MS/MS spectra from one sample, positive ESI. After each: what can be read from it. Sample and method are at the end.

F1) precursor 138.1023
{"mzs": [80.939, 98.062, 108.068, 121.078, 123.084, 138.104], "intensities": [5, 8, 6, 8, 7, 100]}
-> Ion C7H12N3+, likely [M+H]+ of C7H11N3; structure open. Retention 845 s.

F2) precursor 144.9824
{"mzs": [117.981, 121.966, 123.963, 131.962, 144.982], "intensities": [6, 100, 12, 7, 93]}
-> Likely inorganic or metal-containing ion. Estimated probability 0.80. Retention 846 s.

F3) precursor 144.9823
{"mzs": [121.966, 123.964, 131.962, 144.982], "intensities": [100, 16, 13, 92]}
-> Likely inorganic or metal-containing ion. Estimated probability 0.80. Retention 848 s.

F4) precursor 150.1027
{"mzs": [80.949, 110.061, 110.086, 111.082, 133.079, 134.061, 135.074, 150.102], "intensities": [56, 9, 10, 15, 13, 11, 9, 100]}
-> Composition C8H12N3+; not identified further. This scan alone may not settle the call. Retention 848 s.

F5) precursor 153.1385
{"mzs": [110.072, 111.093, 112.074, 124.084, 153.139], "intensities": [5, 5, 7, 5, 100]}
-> Best ion formula, uncertain: C9H17N2+. Retention 849 s.

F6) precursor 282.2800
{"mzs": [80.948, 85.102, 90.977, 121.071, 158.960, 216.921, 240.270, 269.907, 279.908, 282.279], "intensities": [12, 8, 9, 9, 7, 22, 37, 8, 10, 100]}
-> Best ion formula, uncertain: C18H36NO+. Retention 850 s.

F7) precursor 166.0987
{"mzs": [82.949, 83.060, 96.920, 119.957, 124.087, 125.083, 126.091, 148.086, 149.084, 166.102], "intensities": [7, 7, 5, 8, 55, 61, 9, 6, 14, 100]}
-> Formula candidates: C8H12N3O+ (score 0.53, explains 62%). The first would be C8H11N3O as [M+H]+. If C8H12N3O+: assigned ions: 148.086 C8H10N3+, 124.087 C6H10N3+, 83.060 C4H7N2+. Precursor loses C2H2O to 124.087. Retention 852 s.

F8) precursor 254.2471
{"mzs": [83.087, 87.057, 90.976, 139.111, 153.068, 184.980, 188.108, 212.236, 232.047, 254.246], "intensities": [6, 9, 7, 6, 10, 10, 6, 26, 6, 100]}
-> Best ion formula, uncertain: C16H32NO+. Retention 852 s.

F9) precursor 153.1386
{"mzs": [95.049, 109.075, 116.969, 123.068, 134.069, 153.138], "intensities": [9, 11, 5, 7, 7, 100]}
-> Best ion formula, uncertain: C9H17N2+. Retention 852 s.

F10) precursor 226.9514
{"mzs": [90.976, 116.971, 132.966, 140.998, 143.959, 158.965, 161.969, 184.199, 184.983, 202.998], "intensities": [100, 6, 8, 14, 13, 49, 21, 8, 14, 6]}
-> Likely inorganic or metal-containing ion. Estimated probability 0.80. Retention 852 s.

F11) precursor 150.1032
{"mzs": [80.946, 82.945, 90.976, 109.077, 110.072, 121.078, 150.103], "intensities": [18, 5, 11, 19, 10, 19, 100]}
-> Best ion formula, uncertain: C8H12N3+. This scan alone may not settle the call. Retention 853 s.

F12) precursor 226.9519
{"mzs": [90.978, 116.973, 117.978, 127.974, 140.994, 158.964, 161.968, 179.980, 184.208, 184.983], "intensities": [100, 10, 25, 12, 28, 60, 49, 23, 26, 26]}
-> Likely inorganic or metal-containing ion. This scan alone may not settle the call. Estimated probability 0.78. Retention 854 s.

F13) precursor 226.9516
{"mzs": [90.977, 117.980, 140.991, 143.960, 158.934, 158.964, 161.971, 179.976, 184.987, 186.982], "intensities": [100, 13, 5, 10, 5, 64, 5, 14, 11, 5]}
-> Likely inorganic or metal-containing ion. Estimated probability 0.80. Retention 854 s.

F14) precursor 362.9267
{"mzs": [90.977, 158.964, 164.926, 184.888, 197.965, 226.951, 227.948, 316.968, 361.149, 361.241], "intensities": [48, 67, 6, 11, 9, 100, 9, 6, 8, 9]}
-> Likely inorganic or metal-containing ion. Estimated probability 0.80. Retention 855 s.

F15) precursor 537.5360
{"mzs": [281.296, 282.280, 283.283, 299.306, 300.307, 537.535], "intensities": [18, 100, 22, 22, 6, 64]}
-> [M+H]+ of C34H68N2O2; a weak lead is N-[2-(hexadecanoylamino)ethyl]hexadecanamide, CCCCCCCCCCCCCCCC(=O)NCCNC(=O)CCCCCCCCCCCCCCC or something close to it. Class: Fatty Acyls. Estimated probability 0.68. Retention 856 s.
Annotated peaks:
  281.296 = C18H37N2+
  282.280 = C18H36NO+
  299.306 = C18H39N2O+
  537.535 = C34H69N2O2+ (precursor)
Ranked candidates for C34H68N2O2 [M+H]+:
  N-[2-(hexadecanoylamino)ethyl]hexadecanamide, CCCCCCCCCCCCCCCC(=O)NCCNC(=O)CCCCCCCCCCCCCCC: 0.68
  something else: 0.32

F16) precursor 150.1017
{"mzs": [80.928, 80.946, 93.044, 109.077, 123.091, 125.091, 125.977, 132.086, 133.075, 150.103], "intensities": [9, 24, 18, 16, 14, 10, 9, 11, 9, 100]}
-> Best ion formula, uncertain: C8H12N3+. This scan alone may not settle the call. Retention 857 s.

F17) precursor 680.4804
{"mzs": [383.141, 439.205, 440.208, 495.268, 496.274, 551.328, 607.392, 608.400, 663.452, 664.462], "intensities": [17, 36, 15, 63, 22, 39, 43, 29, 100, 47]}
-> [M+NH4]+ of C42H63O4P, probably Tris(2,4-di-tert-butylphenyl)phosphate, CC(C)(C)c1ccc(OP(=O)(Oc2ccc(C(C)(C)C)cc2C(C)(C)C)Oc2ccc(C(C)(C)C)cc2C(C)(C)C)c(C(C)(C)C)c1. Class: Organic phosphoric acids and derivatives. Estimated probability 0.77. Retention 858 s.
Annotated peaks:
  383.141 = C22H24O4P+
  439.205 = C26H32O4P+
  495.268 = C30H40O4P+
  551.328 = C34H48O4P+
  607.392 = C38H56O4P+ (C4H11N lost)
  663.452 = C42H64O4P+ (NH3 lost)
Ranked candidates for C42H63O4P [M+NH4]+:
  Tris(2,4-di-tert-butylphenyl)phosphate, CC(C)(C)c1ccc(OP(=O)(Oc2ccc(C(C)(C)C)cc2C(C)(C)C)Oc2ccc(C(C)(C)C)cc2C(C)(C)C)c(C(C)(C)C)c1: 0.77
  something else: 0.23

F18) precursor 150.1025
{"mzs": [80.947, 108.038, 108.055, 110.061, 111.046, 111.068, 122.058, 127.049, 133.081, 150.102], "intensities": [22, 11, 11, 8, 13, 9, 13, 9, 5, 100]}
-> Best ion formula, uncertain: C8H12N3+. This scan alone may not settle the call. Retention 858 s.

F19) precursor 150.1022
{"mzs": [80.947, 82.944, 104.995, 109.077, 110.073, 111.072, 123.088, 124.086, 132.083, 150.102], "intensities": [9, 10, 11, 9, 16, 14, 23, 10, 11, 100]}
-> Best ion formula, uncertain: C8H12N3+. This scan alone may not settle the call. Retention 862 s.

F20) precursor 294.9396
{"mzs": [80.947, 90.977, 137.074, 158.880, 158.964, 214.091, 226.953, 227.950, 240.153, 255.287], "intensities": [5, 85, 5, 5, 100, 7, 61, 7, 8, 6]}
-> Likely salt cluster ion: C4O4F6Na3+. Estimated probability 0.97. Retention 862 s.

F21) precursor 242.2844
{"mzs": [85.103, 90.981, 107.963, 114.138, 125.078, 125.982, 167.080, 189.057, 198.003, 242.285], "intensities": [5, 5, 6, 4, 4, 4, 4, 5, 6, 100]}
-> Best ion formula, uncertain: C16H36N+. Retention 863 s.

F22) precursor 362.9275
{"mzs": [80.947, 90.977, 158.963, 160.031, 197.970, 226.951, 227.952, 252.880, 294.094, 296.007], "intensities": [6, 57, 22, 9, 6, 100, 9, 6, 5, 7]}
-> Likely inorganic or metal-containing ion. Estimated probability 0.80. Retention 864 s.

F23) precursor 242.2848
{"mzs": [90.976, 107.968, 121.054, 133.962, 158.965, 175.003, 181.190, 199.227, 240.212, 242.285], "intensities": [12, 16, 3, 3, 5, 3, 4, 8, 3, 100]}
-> Best ion formula, uncertain: C16H36N+. This scan alone may not settle the call. Retention 864 s.

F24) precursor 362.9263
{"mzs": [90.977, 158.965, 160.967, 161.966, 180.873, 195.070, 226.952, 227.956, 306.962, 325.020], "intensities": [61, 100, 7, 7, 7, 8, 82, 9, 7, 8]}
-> Likely inorganic or metal-containing ion. Estimated probability 0.80. Retention 865 s.

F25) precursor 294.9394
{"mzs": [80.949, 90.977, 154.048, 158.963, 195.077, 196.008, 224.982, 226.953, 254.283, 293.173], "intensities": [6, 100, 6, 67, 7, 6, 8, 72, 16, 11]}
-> Likely salt cluster ion: C4O4F6Na3+. Estimated probability 0.97. Retention 865 s.

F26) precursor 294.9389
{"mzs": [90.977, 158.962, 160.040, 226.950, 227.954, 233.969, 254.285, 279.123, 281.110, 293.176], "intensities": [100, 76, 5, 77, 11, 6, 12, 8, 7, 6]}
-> Likely salt cluster ion: C4O4F6Na3+. Estimated probability 0.97. Retention 866 s.

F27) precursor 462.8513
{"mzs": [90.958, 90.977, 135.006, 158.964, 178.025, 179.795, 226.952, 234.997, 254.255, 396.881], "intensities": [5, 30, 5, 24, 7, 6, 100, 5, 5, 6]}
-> Likely inorganic or metal-containing ion. Estimated probability 0.80. Retention 866 s.

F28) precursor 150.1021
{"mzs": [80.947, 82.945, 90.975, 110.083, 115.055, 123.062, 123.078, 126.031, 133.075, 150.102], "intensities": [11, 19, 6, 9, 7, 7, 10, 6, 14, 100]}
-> Composition C8H12N3+; not identified further. This scan alone may not settle the call. Retention 866 s.

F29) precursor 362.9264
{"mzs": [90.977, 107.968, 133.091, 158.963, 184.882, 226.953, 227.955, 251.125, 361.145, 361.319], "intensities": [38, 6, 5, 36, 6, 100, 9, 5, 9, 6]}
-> Likely inorganic or metal-containing ion. This scan alone may not settle the call. Estimated probability 0.78. Retention 867 s.

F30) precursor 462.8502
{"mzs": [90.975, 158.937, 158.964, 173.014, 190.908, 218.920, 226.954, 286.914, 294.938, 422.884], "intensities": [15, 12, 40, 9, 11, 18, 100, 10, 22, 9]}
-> Likely inorganic or metal-containing ion. This scan alone may not settle the call. Estimated probability 0.78. Retention 867 s.

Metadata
Sample origin: Citrus sinensis
Mass spectrometer: maXis 4G
Preparation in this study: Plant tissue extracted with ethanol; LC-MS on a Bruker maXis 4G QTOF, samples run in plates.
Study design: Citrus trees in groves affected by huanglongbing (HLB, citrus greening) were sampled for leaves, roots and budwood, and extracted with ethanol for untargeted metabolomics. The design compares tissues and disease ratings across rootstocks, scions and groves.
Sample: hlb disease rating: 3.5; material: Budwood; health: Sick; genotype: rootstock: Swingle; strain: Hamlin
Title: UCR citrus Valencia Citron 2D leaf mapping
